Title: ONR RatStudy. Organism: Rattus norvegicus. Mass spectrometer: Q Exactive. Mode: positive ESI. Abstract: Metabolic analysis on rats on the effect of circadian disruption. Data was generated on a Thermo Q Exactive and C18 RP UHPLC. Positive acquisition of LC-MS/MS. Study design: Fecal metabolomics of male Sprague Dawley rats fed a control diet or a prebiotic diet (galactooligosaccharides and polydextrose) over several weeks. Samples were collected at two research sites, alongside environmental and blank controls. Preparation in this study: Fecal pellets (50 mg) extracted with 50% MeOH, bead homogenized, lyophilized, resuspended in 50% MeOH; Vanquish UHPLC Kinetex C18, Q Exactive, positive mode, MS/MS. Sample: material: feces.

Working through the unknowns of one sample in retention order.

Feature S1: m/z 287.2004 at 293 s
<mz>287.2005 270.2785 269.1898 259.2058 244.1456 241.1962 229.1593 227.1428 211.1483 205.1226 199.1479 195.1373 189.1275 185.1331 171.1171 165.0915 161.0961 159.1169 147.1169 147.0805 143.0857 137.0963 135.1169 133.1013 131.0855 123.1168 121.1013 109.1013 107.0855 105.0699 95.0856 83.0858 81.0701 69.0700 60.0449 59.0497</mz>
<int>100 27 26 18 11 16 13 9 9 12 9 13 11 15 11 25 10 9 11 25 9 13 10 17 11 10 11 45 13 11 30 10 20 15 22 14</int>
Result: Precursor loses H2O to 269.1898, CO to 259.2058, CH2O2 to 241.1962. Ion formula probably C19H27O2+. Estimated probability 0.70.

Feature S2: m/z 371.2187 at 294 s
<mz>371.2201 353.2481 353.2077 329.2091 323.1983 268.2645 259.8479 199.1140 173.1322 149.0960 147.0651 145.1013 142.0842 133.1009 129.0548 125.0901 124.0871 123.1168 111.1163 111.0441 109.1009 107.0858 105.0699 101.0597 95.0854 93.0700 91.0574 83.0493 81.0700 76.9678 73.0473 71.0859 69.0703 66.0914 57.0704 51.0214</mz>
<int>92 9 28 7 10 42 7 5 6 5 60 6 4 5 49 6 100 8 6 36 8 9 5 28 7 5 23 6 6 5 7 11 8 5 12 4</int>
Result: Precursor loses H2O to 353.2077. Ion C21H32NaO4+, likely [M+Na]+ of C21H32O4; structure open. A better scan would help confirm this. Estimated probability 0.81.

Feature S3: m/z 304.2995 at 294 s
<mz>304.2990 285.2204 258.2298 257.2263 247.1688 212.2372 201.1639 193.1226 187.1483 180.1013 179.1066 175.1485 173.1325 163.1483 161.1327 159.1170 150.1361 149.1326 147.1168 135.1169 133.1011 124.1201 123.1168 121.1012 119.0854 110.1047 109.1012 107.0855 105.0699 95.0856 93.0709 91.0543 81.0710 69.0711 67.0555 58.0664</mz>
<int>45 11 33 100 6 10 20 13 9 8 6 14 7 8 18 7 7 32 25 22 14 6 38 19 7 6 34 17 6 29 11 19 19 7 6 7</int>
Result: Main product ions: 149.1326 C11H17+, 123.1168 C9H15+, 109.1012 C8H13+. Ion formula probably C21H38N+. Estimated probability 0.67.

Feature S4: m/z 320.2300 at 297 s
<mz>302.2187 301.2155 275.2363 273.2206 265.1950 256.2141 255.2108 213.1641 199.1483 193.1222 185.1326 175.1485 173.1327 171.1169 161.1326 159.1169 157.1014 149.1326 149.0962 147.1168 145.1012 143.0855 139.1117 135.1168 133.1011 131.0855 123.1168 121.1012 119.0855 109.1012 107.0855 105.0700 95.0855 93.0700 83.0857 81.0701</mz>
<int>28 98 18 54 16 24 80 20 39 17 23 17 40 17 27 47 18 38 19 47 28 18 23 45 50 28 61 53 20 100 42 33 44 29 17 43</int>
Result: Ion formula probably C20H31O3+. What was isolated is the M+1 isotope of that ion. Estimated probability 0.88.

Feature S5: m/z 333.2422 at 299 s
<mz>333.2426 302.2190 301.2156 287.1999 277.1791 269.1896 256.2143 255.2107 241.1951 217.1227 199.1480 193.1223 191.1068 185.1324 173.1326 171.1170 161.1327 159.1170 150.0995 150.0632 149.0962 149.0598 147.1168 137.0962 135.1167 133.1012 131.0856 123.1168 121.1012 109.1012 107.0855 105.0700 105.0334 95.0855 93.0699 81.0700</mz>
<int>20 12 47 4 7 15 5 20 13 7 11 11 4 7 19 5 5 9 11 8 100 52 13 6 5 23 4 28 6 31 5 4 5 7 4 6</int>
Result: Precursor loses CH4O to 301.2156. Ion C21H33O3+, likely [M+H]+ of C21H32O3; structure open. Estimated probability 0.70.
Possible structures for C21H32O3 [M+H]+ (probability): 0.06 COC1CC2C(=CCC3C(C)(C(=O)O)CCCC23C)C=C1C(C)C; 0.04 C=CC1(C)C=C2C(O)CC3C(C)(C(=O)OC)CCCC3(C)C2CC1; 0.90 none of these

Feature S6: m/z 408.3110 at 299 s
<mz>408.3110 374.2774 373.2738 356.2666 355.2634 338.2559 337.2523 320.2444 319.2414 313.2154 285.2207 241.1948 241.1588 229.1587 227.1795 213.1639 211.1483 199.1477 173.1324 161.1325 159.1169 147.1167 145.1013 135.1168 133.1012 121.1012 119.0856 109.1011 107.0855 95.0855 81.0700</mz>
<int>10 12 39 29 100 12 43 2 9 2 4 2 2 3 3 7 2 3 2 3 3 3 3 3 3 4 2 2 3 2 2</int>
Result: Precursor loses H2O + NH3 to 373.2738. Main product ions: 373.2738 C24H37O3+, 355.2634 C24H35O2+, 337.2523 C24H33O+, 319.2414 C24H31+. Tentatively 7alpha-hydroxy-3-oxo-5beta-cholan-24-oate, CC(CCC(=O)O)C1CCC2C3C(O)CC4CC(=O)CCC4(C)C3CCC12C or a related isomer (C24H38O4, [M+NH4]+). Class: Steroids and steroid derivatives. Estimated probability 0.68.
Possible structures for C24H38O4 [M+NH4]+ (probability): 0.30 Apocholic acid, CC(CCC(=O)O)C1CCC2=C3CCC4CC(O)CCC4(C)C3CC(O)C21C; 0.12 7alpha-hydroxy-3-oxo-5beta-cholan-24-oate, CC(CCC(=O)O)C1CCC2C3C(O)CC4CC(=O)CCC4(C)C3CCC12C; 0.58 none of these

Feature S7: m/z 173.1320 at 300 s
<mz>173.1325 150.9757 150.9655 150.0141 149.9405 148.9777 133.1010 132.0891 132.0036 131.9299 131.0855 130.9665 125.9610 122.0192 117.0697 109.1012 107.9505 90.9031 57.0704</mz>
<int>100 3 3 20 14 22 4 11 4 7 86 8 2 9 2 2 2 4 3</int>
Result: Precursor loses C3H6 to 131.0855. Ion formula probably C13H17+. A better scan would help confirm this. Estimated probability 0.84.

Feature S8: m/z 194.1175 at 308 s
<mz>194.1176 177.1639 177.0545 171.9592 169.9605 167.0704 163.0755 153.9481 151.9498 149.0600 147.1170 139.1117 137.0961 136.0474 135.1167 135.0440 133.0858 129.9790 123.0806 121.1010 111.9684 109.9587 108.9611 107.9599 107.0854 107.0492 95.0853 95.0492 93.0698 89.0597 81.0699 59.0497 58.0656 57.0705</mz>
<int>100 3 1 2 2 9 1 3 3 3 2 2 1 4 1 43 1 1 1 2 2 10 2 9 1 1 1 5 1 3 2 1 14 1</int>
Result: Precursor loses C3H9N to 135.0440. Assigned ions: 135.0440 C8H7O2+, 58.0656 C3H8N+. Ion C11H16NO2+, likely [M+H]+ of C11H15NO2; structure open. Estimated probability 0.88.

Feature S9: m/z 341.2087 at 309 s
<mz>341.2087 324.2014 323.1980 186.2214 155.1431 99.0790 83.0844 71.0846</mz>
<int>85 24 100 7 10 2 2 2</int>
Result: Precursor loses H2O to 323.1980. Ion C20H30NaO3+, likely [M+Na]+ of C20H30O3; structure open. Estimated probability 0.87.
Possible structures for C20H30O3 [M+Na]+ (probability): 0.06 12-Hydroxyabietic acid, CC(C)C1=CC2=CCC3C(C)(C(=O)O)CCCC3(C)C2CC1O; 0.06 (Ent-7alpha)-7-Hydroxy-8(14),15-pimaradien-19-oic acid, C=CC1(C)C=C2C(O)CC3C(C)(C(=O)O)CCCC3(C)C2CC1; 0.88 none of these

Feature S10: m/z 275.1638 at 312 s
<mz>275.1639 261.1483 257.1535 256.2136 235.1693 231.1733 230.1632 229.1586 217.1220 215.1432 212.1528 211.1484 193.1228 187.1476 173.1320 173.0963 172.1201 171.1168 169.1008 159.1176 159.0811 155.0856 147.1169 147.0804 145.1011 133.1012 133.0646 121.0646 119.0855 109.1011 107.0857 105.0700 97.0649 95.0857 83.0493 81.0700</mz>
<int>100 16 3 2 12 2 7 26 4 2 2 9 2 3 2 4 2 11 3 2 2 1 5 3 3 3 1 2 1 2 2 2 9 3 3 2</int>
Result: Precursor loses H2O to 257.1535, CH2O2 to 229.1586, CH2O2 + H2O to 211.1484. Tentatively CC12CCCC3(OC1=O)C2CC=C1CC(=O)CCC13C or a related isomer (C17H22O3, [M+H]+). Estimated probability 0.50.
Possible structures for C17H22O3 [M+H]+ (probability): 0.11 CC12CCCC3(OC1=O)C2CC=C1CC(=O)CCC13C; 0.07 CC1(C(=O)O)CCCC2(C)C3=CC(=O)CCC3=CCC12; 0.06 CC12CCC(=O)C=C1CCC1C2=CCCC1(C)C(=O)O; 0.05 CC1C(=O)CCC2(C)C1=CCC1(C(=O)O)CCCC=C21; 0.71 none of these

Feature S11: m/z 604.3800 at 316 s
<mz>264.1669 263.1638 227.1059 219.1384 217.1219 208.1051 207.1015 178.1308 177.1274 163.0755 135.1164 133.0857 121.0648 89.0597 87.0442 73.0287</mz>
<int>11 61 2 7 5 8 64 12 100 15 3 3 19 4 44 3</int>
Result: Likely Cc1cc(CCC(=O)OCCOCCOCCOC(=O)CCc2cc(C)c(O)c(C(C)(C)C)c2)cc(C(C)(C)C)c1O (C34H50O8, [M+NH4]+). Estimated probability 0.85.
Possible structures for C34H50O8 [M+NH4]+ (probability): 0.85 Cc1cc(CCC(=O)OCCOCCOCCOC(=O)CCc2cc(C)c(O)c(C(C)(C)C)c2)cc(C(C)(C)C)c1O; 0.15 none of these

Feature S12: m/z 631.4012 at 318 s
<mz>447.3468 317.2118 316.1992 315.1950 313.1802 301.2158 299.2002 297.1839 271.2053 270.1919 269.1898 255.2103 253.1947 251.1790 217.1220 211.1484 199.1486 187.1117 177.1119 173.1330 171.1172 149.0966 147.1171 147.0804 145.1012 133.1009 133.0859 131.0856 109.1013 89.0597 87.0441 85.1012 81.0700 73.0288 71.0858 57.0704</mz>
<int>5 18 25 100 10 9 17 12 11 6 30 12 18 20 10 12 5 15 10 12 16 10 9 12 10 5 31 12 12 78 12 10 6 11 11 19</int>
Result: Small ions: 171.1172 C13H15+, 89.0597 C4H9O2+, 57.0704 C4H9+. Formula: undetermined. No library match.

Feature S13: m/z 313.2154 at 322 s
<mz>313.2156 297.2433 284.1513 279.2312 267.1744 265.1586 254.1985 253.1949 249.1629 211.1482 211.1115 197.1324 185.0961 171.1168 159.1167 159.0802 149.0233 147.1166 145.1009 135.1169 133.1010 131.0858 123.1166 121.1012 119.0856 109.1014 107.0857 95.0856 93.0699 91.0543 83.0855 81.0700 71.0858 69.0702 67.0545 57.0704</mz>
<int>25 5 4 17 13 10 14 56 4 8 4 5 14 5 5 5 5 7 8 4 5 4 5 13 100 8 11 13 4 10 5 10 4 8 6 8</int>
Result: Precursor loses C2H6O to 267.1744, C2H4O2 to 253.1949. Ion formula probably C21H29O2+. Estimated probability 0.80.

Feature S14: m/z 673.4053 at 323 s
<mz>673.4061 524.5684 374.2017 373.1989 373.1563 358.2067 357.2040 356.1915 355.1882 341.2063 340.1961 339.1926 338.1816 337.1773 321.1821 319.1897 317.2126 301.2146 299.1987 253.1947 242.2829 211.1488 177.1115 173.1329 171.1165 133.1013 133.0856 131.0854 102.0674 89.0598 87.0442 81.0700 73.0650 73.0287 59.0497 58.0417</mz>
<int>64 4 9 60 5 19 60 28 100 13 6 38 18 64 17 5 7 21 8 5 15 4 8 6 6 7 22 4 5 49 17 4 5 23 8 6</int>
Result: Ion formula probably C40H58NaO7+. This ion alone may not settle the call. Estimated probability 0.68.

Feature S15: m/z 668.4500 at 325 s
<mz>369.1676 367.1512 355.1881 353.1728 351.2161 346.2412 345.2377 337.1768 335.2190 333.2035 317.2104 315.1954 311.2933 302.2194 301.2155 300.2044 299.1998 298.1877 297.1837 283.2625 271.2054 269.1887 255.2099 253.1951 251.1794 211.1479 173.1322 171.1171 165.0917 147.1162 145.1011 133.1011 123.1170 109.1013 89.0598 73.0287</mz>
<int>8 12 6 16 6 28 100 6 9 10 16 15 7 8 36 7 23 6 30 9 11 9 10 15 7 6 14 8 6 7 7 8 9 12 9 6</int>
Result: Ion formula probably C40H62NO7+. A better scan would help confirm this. Estimated probability 0.59.

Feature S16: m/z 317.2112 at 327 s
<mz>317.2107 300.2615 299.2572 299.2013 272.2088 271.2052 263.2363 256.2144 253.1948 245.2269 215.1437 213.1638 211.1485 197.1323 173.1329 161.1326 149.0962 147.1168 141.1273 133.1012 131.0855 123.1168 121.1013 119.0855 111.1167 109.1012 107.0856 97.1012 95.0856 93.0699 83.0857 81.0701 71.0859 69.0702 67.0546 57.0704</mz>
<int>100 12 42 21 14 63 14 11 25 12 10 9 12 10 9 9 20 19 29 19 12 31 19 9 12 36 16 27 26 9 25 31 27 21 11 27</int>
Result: Precursor loses H2O to 299.2013, CH2O2 to 271.2052, CH2O2 + H2O to 253.1948. Ion C20H29O3+, likely [M+H]+ of C20H28O3; structure open. Estimated probability 0.82.
Possible structures (probability): 0.06 C=C1C(=O)C23CCC1CC2C1(C)CCCC(C)(C(=O)O)C1CC3 as [M+H]+; 0.04 CC(C)C1(O)C=C2C(=O)CC3C(C)(C(=O)O)CCCC3(C)C2CC1 as [M+H-H2O]+; 0.03 C=C1C(=O)C23CCC4C(C)(C(=O)O)CCCC4(C)C2CCC1C3 as [M+H]+; 0.87 none of these
